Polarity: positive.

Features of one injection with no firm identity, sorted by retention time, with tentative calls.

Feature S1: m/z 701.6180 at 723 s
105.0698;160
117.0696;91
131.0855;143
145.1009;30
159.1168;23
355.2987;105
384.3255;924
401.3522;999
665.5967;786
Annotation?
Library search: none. Formula: undetermined. Low-mass fragments fit 131.0855 C10H11+, 117.0696 C9H9+, 105.0698 C8H9+.

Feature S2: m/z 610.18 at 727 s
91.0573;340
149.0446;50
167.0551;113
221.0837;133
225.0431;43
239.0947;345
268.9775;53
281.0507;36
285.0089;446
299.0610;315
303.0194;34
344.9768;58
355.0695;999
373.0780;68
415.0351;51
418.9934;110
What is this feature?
Likely siloxane background ion.

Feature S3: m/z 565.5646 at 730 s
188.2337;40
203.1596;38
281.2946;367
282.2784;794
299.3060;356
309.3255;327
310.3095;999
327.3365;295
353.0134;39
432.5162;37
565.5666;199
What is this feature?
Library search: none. Formula: undetermined.

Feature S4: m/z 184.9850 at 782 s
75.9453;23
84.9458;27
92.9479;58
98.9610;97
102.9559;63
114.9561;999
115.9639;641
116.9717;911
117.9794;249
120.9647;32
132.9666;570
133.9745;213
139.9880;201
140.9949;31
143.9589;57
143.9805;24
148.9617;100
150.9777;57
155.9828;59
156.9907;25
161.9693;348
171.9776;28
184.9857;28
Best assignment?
Likely inorganic or metal-containing ion.

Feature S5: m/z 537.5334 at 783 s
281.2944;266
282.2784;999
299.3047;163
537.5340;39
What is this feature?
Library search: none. Formula: undetermined.

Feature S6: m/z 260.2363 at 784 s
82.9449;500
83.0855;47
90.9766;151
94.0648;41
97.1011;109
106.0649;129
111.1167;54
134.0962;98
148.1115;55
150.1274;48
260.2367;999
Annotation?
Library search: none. Formula: undetermined. Low-mass fragments fit 150.1274 C10H16N+, 148.1115 C10H14N+, 134.0962 C9H12N+, 111.1167 C8H15+, 106.0649 C7H8N+, 97.1011 C7H13+, 94.0648 C6H8N+, 83.0855 C6H11+.

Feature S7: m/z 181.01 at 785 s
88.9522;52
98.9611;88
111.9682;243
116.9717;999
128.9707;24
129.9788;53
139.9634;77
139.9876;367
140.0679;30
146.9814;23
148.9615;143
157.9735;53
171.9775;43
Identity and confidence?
Likely inorganic or metal-containing ion.

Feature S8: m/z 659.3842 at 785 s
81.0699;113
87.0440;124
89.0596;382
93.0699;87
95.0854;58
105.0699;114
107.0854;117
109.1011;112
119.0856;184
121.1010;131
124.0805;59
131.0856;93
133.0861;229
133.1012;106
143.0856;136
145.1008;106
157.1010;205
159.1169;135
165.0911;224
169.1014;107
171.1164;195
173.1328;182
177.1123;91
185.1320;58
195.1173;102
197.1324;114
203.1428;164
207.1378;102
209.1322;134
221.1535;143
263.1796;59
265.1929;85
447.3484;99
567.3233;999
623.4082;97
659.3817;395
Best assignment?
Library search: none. Formula: undetermined. Low-mass fragments fit 173.1328 C13H17+, 171.1164 C13H15+, 169.1014 C13H13+, 165.0911 C10H13O2+, 159.1169 C12H15+, 157.1010 C12H13+, 143.0856 C11H11+, 131.0856 C10H11+, 121.1010 C9H13+, 119.0856 C9H11+, 109.1011 C8H13+, 107.0854 C8H11+, 105.0699 C8H9+, 95.0854 C7H11+, 93.0699 C7H9+, 89.0596 C4H9O2+, 87.0440 C4H7O2+, 81.0699 C6H9+. Commonly read as 89.0596 (polyethylene glycol unit), though other structures fit.

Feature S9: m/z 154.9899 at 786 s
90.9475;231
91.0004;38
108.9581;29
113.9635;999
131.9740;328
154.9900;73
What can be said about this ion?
Likely inorganic or metal-containing ion.

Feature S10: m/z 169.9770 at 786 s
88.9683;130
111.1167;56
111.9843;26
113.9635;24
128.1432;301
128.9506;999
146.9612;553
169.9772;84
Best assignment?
Likely inorganic or metal-containing ion.

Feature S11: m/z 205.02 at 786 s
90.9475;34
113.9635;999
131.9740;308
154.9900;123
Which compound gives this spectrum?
Likely inorganic or metal-containing ion.

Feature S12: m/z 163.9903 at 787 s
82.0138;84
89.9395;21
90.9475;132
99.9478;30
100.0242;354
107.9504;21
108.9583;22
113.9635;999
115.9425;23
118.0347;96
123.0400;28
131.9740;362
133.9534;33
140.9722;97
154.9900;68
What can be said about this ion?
Likely inorganic or metal-containing ion.

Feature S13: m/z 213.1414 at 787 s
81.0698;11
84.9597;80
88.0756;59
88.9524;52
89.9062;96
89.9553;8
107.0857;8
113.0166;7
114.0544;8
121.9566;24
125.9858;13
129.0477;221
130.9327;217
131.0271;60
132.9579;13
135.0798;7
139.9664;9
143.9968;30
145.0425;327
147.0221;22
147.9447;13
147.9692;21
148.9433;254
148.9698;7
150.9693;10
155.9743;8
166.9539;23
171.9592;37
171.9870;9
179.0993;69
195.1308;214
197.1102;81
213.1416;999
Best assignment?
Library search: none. Formula: undetermined.

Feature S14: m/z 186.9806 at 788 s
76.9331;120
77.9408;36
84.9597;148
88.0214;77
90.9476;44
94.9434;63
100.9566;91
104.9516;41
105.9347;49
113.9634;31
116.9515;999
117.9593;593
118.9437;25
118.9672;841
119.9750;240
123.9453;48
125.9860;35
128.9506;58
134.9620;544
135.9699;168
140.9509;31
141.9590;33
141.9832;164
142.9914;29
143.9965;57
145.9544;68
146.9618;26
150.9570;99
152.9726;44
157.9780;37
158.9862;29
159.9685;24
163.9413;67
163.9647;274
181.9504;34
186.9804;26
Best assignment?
Likely inorganic or metal-containing ion.

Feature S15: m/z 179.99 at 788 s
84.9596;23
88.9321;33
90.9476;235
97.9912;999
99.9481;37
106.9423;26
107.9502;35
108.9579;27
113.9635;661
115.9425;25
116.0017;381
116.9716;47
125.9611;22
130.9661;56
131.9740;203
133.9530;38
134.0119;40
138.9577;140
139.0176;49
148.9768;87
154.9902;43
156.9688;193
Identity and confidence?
Likely inorganic or metal-containing ion.

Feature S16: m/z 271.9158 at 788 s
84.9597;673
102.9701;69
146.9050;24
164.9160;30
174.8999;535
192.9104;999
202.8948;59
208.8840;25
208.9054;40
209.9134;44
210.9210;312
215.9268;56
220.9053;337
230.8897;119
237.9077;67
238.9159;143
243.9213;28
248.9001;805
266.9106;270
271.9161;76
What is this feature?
Likely inorganic or metal-containing ion.
